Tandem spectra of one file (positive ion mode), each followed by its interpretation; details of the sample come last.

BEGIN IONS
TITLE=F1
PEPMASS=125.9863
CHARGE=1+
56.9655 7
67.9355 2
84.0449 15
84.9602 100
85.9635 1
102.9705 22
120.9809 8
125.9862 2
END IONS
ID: Probably not a sample metabolite as such: calcium adduct ion, CaC3H4NO2+. Eluted at 504 s.

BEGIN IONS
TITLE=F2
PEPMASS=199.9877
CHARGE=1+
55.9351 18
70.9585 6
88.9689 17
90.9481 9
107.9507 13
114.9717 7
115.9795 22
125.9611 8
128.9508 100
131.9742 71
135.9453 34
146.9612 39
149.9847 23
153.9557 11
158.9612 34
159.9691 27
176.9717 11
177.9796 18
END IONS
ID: Reads as inorganic or metal-containing ion. Eluted at 505 s.

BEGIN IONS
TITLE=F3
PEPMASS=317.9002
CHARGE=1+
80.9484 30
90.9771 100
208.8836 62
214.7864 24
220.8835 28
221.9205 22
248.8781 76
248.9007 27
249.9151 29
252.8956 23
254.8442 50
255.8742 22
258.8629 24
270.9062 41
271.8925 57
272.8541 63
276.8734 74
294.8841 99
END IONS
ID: Reads as inorganic or metal-containing ion. Eluted at 504 s.

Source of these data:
Organism or sample type: Homo sapiens
MS platform: Q Exactive
Study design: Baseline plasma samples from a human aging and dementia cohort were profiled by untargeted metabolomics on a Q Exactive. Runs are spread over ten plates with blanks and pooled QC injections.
Material: blood plasma
Project: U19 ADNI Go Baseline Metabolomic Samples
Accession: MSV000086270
